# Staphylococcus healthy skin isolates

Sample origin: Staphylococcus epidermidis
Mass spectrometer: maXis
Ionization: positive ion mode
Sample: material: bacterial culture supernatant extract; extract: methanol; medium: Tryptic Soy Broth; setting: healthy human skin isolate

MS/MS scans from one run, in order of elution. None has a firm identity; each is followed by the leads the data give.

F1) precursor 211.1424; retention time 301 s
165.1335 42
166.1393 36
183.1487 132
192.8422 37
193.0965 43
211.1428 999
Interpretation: Ion formula probably C11H19N2O2+.

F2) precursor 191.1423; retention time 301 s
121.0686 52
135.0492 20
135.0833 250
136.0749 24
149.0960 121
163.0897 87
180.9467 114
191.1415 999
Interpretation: Ion formula C13H19O+; adduct and structure open. This scan alone may not settle the call.

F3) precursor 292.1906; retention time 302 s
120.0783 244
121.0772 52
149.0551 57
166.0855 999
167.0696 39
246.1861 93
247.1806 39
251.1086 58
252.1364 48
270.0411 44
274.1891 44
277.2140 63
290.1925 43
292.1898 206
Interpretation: C17H26NO3+; most likely C17H25NO3 as [M+H]+. No structure assigned. This scan alone may not settle the call.
Assigned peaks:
166.0855 C9H12NO2+
246.1861 C16H24NO+ (loss of CH2O2)
292.1898 C17H26NO3+ (precursor)
Ranked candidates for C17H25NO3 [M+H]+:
Phe-C8:0, CCCCCCCC(=O)NC(Cc1ccccc1)C(=O)O 0.23
CC(C)CCCCC(=O)NC(Cc1ccccc1)C(=O)O (in silico) 0.05
CCC(C)CCCC(=O)NC(Cc1ccccc1)C(=O)O (in silico) 0.03
other 0.69

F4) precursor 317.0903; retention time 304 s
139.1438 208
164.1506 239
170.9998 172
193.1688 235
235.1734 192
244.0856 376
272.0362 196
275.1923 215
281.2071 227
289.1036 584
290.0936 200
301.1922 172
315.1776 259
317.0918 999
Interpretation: Ion formula probably C19H13N2O3+. This scan alone may not settle the call. Much of the strong signal is not assigned to this ion.

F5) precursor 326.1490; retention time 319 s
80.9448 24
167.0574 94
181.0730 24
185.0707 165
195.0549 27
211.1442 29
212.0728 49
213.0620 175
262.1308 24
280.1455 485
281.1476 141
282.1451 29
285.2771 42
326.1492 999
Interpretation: C18H20N3O3+; most likely C18H19N3O3 as [M+H]+. No structure assigned.
Assigned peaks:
185.0707 C11H9N2O+
195.0549 C12H7N2O+
212.0728 C13H10NO2+
280.1455 C17H18N3O+ (loss of CH2O2)
326.1492 C18H20N3O3+ (precursor)

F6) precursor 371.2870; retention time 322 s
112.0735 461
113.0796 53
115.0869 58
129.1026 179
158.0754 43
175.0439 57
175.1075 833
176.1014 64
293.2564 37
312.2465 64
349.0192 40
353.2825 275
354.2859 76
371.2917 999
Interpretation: Ion formula probably C20H39N2O4+. This scan alone may not settle the call.
Assigned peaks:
115.0869 C5H11N2O+
129.1026 C6H13N2O+
175.1075 C7H15N2O3+
293.2564 C18H33N2O+ (loss of C2H6O3)
353.2825 C20H37N2O3+ (loss of H2O)
371.2917 C20H39N2O4+ (precursor)

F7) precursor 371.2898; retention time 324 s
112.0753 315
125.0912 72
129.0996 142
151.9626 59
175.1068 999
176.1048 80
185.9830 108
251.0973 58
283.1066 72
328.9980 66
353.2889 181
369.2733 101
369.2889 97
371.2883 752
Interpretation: Ion formula probably C20H39N2O4+. This scan alone may not settle the call.
Assigned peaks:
112.0753 C6H10NO+
175.1068 C7H15N2O3+
371.2883 C20H39N2O4+ (precursor)

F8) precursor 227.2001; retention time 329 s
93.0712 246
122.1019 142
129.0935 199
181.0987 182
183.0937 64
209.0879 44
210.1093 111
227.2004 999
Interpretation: Ion formula probably C14H27O2+.

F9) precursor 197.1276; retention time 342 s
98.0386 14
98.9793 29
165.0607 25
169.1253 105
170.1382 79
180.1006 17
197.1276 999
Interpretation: Ion formula probably C10H17N2O2+. This scan alone may not settle the call.

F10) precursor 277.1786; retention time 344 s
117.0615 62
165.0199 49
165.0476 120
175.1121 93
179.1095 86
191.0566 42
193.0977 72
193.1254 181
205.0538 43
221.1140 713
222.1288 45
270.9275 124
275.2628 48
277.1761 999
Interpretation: Ion formula probably C17H25O3+. This scan alone may not settle the call. Much of the strong signal is not assigned to this ion.

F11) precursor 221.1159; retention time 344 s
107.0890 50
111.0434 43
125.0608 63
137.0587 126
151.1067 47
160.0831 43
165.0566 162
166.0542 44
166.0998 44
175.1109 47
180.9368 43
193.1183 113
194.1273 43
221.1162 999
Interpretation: Ion formula C13H17O3+; adduct and structure open. This scan alone may not settle the call.

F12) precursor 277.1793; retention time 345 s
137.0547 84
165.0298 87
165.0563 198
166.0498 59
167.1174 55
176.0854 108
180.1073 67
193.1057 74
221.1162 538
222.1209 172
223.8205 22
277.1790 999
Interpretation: Ion formula probably C17H25O3+. This scan alone may not settle the call.
Assigned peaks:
165.0563 C9H9O3+
221.1162 C13H17O3+ (loss of C4H8)
277.1790 C17H25O3+ (precursor)

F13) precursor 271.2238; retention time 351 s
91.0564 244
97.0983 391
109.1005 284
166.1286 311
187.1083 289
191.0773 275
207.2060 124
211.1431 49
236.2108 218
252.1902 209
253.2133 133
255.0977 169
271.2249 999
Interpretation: Ion formula probably C16H31O3+. This scan alone may not settle the call.

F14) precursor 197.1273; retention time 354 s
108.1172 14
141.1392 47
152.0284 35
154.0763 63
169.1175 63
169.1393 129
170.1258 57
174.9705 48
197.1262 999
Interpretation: Ion formula probably C10H17N2O2+. This scan alone may not settle the call.

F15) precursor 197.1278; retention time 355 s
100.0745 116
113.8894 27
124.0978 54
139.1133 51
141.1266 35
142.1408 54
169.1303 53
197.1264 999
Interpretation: C10H17N2O2+; most likely C10H16N2O2 as [M+H]+. No structure assigned. This scan alone may not settle the call.
Assigned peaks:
100.0745 C5H10NO+ (loss of C5H7NO)
139.1133 C9H15O+ (loss of CH2N2O)
141.1266 C9H17O+ (loss of CN2O)
197.1264 C10H17N2O2+ (precursor)

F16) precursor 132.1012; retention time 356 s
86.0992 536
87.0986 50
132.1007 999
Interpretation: Ion formula probably C6H14NO2+. This scan alone may not settle the call.

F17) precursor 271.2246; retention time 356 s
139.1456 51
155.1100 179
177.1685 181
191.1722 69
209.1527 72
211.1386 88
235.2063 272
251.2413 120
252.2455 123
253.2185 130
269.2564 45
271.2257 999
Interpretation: Ion formula probably C16H31O3+. This scan alone may not settle the call.

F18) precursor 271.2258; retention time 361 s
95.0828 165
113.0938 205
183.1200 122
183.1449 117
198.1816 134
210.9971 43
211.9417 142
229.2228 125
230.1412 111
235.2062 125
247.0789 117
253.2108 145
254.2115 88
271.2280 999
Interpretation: Ion formula probably C16H31O3+. This scan alone may not settle the call.

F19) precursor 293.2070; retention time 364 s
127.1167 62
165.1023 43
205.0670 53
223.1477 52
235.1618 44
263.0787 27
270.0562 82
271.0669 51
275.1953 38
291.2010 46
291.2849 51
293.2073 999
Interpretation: Ion formula probably C18H29O3+. This scan alone may not settle the call.

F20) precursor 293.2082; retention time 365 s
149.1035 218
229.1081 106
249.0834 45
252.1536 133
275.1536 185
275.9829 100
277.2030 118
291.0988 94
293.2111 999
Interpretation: Ion formula probably C18H29O3+. This scan alone may not settle the call.

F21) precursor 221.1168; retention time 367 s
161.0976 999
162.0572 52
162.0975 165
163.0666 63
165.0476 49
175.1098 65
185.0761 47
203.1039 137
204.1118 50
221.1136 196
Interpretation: Ion formula probably C13H17O3+. This scan alone may not settle the call.
Assigned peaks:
161.0976 C11H13O+ (loss of C2H4O2)
175.1098 C12H15O+ (loss of CH2O2)

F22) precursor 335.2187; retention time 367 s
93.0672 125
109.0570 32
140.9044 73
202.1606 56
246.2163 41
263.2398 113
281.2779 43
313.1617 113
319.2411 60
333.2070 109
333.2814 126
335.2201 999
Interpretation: Ion formula probably C18H32NaO4+.

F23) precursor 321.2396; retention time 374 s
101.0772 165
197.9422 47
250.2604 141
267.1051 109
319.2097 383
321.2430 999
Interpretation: Ion formula probably C20H33O3+. This scan alone may not settle the call.

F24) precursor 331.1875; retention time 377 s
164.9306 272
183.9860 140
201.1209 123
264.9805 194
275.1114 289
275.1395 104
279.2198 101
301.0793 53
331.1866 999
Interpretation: Ion formula probably C20H27O4+. This scan alone may not settle the call. Much of the strong signal is not assigned to this ion.

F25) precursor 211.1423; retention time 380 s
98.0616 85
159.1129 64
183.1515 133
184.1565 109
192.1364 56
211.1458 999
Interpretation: Ion formula probably C11H19N2O2+.

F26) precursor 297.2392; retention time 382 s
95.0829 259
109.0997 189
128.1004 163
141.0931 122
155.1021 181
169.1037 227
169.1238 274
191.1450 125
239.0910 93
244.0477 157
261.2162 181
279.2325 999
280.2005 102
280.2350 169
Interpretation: Ion formula C18H33O3+; adduct and structure open. This scan alone may not settle the call.

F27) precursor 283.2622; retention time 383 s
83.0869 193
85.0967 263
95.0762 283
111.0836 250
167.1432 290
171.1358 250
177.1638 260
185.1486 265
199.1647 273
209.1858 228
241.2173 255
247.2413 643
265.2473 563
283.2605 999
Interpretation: Ion formula C18H35O2+; adduct and structure open. Much of the strong signal is not assigned to this ion.

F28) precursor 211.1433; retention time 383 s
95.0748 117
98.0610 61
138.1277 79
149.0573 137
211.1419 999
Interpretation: Ion formula probably C11H19N2O2+.

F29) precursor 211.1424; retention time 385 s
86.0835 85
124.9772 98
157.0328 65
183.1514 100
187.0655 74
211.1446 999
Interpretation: Ion formula C11H19N2O2+; adduct and structure open. This scan alone may not settle the call.
